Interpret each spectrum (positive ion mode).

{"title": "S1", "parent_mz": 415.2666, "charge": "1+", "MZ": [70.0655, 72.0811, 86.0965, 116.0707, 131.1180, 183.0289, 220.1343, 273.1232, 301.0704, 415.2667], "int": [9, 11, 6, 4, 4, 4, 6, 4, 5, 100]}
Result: Low-mass fragments fit 131.1180 C6H15N2O+, 116.0707 C5H10NO2+, 86.0965 C5H12N+, 72.0811 C4H10N+, 70.0655 C4H8N+. Formula: undetermined. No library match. tR 3.0 min.

{"title": "S2", "parent_mz": 621.3138, "charge": "1+", "MZ": [86.0965, 116.0706, 120.0808, 251.1392, 263.1390, 265.1544, 279.1335, 293.1491, 295.1647, 323.1603], "int": [30, 100, 67, 31, 77, 52, 24, 29, 66, 34], "ion": ["C5H12N+", "C5H10NO2+", "C8H10N+", "C13H19N2O3+", "C14H19N2O3+", "C14H21N2O3+", "C14H19N2O4+", "C15H21N2O4+", "C15H23N2O4+", "C16H23N2O5+"]}
Result: C30H45N4O10+; most likely C30H44N4O10 as [M+H]+. No structure assigned. tR 3.0 min.

{"title": "S3", "parent_mz": 452.2390, "charge": "1+", "MZ": [86.0965, 100.0757, 146.0812, 156.0655, 173.0920, 213.1597, 241.1546, 259.1651, 260.1681, 287.1598], "int": [27, 45, 100, 6, 3, 4, 5, 41, 2, 7], "ion": ["C5H12N+", "C5H10NO+", "C6H12NO3+", "C7H10NO3+", "", "C11H21N2O2+", "C12H21N2O3+", "C12H23N2O4+ (loss of C10H11NO3)", "", "C13H23N2O5+ (loss of C9H11NO2)"]}
Result: C22H34N3O7+; most likely C22H33N3O7 as [M+H]+. No structure assigned. tR 3.0 min.

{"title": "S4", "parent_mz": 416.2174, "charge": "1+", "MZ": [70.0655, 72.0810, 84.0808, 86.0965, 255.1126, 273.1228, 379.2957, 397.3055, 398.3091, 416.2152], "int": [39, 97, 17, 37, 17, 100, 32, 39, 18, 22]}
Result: Low-mass fragments fit 86.0965 C5H12N+, 84.0808 C5H10N+, 72.0810 C4H10N+, 70.0655 C4H8N+. Candidate ion formulas, none certain: C22H30N3O5+ 0.40. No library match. tR 3.0 min.

{"title": "S5", "parent_mz": 470.2612, "charge": "1+", "MZ": [70.0654, 84.0445, 86.0965, 98.0601, 101.0709, 177.0551, 183.1132, 243.1335, 255.1010, 339.1657], "int": [66, 62, 57, 43, 100, 41, 74, 41, 47, 43], "ion": ["C4H8N+", "C4H6NO+", "C5H12N+", "C5H8NO+", "C4H9N2O+", "C10H9O3+", "C9H15N2O2+", "C11H19N2O4+", "C16H15O3+", "C15H23N4O5+ (loss of C6H13NO2)"]}
Result: Best ion formula, uncertain: C21H36N5O7+. tR 3.0 min.

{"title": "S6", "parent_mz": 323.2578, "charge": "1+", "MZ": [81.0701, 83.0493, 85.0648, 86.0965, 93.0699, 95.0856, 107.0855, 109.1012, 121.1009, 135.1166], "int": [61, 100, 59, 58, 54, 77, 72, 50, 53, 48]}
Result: Low-mass fragments fit 135.1166 C10H15+, 121.1009 C9H13+, 109.1012 C8H13+, 107.0855 C8H11+, 95.0856 C7H11+, 93.0699 C7H9+, 86.0965 C5H12N+, 85.0648 C5H9O+, 83.0493 C5H7O+, 81.0701 C6H9+. Formula: undetermined. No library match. tR 3.0 min.

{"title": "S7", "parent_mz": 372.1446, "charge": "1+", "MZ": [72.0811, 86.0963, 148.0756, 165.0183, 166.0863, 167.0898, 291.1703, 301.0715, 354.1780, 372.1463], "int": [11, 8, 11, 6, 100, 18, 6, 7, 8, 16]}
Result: Low-mass fragments fit 166.0863 C9H12NO2+, 86.0963 C5H12N+, 72.0811 C4H10N+. Formula: undetermined. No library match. tR 3.0 min.

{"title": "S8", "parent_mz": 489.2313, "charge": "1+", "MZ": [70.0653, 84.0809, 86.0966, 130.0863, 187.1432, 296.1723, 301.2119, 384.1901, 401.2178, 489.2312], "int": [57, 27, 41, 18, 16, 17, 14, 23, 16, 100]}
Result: Low-mass fragments fit 130.0863 C6H12NO2+, 86.0966 C5H12N+, 84.0809 C5H10N+, 70.0653 C4H8N+. Formula: undetermined. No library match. tR 3.0 min.

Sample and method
Species: Homo sapiens
Mass spectrometer: Q Exactive
Preparation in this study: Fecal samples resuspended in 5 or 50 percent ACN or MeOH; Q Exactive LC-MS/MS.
Extract: 5% methanol
Material: feces
Title: Fecal characterization test dataset
Keywords: feces
